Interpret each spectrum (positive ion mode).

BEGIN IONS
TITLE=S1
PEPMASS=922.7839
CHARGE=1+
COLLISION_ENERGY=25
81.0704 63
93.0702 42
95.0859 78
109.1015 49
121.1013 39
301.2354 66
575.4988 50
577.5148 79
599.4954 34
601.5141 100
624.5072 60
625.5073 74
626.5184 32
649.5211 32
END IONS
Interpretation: The ion is C59H104NO6+. RT 15.6 min.

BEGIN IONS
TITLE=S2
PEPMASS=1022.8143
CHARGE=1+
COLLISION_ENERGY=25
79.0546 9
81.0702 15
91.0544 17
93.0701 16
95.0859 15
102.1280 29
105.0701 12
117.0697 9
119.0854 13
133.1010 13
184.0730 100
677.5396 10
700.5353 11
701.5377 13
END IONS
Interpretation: Fragments with one fitting formula: 133.1010 C10H13+, 119.0854 C9H11+, 117.0697 C9H9+, 105.0701 C8H9+, 102.1280 C6H16N+, 95.0859 C7H11+, 93.0701 C7H9+, 91.0544 C7H7+, 81.0702 C6H9+, 79.0546 C6H7+. Commonly read as 91.0544 (benzyl or tropylium), though other structures fit. RT 15.6 min.

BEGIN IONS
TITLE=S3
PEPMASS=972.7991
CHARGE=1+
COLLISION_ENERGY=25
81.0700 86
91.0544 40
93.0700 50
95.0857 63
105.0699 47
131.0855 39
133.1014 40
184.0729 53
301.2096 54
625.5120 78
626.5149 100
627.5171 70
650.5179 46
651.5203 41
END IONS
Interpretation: Fragments with one fitting formula: 133.1014 C10H13+, 131.0855 C10H11+, 105.0699 C8H9+, 95.0857 C7H11+, 93.0700 C7H9+, 91.0544 C7H7+, 81.0700 C6H9+. Commonly read as 91.0544 (benzyl or tropylium), though other structures fit. RT 15.6 min.

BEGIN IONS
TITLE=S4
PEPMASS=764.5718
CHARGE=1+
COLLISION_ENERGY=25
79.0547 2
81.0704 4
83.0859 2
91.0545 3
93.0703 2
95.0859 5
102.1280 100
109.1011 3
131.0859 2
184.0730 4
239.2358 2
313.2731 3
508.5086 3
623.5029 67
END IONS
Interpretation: Fragments with one fitting formula: 102.1280 C6H16N+, 95.0859 C7H11+. RT 15.6 min.

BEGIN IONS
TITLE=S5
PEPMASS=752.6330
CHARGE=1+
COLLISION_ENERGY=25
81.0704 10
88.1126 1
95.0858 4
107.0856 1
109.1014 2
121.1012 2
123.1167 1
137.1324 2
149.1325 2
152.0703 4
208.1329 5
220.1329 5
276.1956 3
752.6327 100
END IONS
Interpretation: Candidate ion formulas, none certain: C52H82NO2+, score 0.51. If C52H82NO2+: fragment formulas: 276.1956 C17H26NO2+, 220.1329 C13H18NO2+, 208.1329 C12H18NO2+, 152.0703 C8H10NO2+, 149.1325 C11H17+, 137.1324 C10H17+, 123.1167 C9H15+, 121.1012 C9H13+, 109.1014 C8H13+, 107.0856 C8H11+, 95.0858 C7H11+, 81.0704 C6H9+. RT 15.6 min.

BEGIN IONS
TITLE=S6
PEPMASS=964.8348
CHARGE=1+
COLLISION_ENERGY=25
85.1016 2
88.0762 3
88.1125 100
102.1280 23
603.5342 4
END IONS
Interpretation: Best ion formula, uncertain: C62H110NO6+. A better scan would help confirm this. RT 15.6 min.
Peak formulas, by exact mass: 88.1125 C5H14N+; 102.1280 C6H16N+; 603.5342 C39H71O4+

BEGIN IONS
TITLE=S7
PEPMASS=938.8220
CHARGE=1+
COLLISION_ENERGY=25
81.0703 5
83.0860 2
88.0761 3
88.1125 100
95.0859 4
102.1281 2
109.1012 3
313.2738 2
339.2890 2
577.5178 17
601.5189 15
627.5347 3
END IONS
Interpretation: Fragments with one fitting formula: 88.1125 C5H14N+, 81.0703 C6H9+. RT 15.6 min.

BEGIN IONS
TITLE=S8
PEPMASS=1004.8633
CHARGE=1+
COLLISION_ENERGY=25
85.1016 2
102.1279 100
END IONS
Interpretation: Best ion formula, uncertain: C65H114NO6+. RT 15.7 min.

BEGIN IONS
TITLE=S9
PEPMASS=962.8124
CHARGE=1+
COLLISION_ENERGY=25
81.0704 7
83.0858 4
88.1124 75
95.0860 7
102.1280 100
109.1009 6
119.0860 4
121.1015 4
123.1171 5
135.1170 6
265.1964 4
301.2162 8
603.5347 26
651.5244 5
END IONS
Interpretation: Best ion formula, uncertain: C62H108NO6+. RT 15.7 min.
Peak formulas, by exact mass: 81.0704 C6H9+; 83.0858 C6H11+; 95.0860 C7H11+; 109.1009 C8H13+; 121.1015 C9H13+; 123.1171 C9H15+; 135.1170 C10H15+; 301.2162 C20H29O2+; 603.5347 C39H71O4+

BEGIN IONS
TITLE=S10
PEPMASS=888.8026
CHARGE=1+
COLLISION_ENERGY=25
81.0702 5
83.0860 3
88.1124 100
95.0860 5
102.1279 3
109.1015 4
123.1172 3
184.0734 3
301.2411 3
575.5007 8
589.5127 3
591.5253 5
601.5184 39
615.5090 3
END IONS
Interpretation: The ion is C56H106NO6+. A better scan would help confirm this. RT 15.8 min.
Peak formulas, by exact mass: 81.0702 C6H9+; 95.0860 C7H11+; 109.1015 C8H13+; 601.5184 C39H69O4+

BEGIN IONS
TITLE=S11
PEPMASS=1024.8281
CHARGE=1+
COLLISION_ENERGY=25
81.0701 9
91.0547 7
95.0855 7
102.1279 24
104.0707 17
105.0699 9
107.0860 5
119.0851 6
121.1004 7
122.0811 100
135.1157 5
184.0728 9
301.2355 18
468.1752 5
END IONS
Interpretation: Best ion formula, uncertain: C67H110NO6+. A better scan would help confirm this. RT 15.8 min.
Peak formulas, by exact mass: 81.0701 C6H9+; 91.0547 C7H7+; 95.0855 C7H11+; 105.0699 C8H9+; 107.0860 C8H11+; 119.0851 C9H11+; 121.1004 C9H13+

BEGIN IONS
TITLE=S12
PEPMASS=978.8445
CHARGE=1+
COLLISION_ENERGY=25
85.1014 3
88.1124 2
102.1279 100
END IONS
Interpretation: Best ion formula, uncertain: C63H112NO6+. RT 15.8 min.

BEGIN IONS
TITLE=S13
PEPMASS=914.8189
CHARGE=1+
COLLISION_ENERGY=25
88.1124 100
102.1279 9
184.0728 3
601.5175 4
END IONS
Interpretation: Best ion formula, uncertain: C58H108NO6+. RT 15.8 min.
Peak formulas, by exact mass: 601.5175 C39H69O4+

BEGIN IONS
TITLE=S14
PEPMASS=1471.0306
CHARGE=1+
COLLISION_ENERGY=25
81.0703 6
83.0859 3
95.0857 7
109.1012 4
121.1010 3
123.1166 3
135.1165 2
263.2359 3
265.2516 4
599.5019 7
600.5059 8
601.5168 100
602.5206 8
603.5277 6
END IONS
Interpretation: The ion is C81H150NO17P2+. Some main peaks are unassigned, so the spectrum may be mixed. RT 15.8 min.

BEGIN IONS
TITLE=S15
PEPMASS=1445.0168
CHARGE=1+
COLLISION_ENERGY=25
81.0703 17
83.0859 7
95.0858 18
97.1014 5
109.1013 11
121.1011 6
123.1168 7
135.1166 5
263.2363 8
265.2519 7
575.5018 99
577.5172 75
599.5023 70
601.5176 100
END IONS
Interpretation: Best ion formula, uncertain: C79H148NO17P2+. Some main peaks are unassigned, so the spectrum may be mixed. RT 15.8 min.

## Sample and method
Organism: Mus musculus
Mass spectrometer: Thermo Q Exactive Plus Orbitrap
Study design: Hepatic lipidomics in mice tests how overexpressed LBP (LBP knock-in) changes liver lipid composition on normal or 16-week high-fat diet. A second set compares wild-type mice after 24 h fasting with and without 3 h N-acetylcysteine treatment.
Method: positive mode, reversed phase C18
Treatment: 24 h fasting then N-acetylcysteine
Material: liver
Genotype: wild type
Time: 3 h NAC
Title: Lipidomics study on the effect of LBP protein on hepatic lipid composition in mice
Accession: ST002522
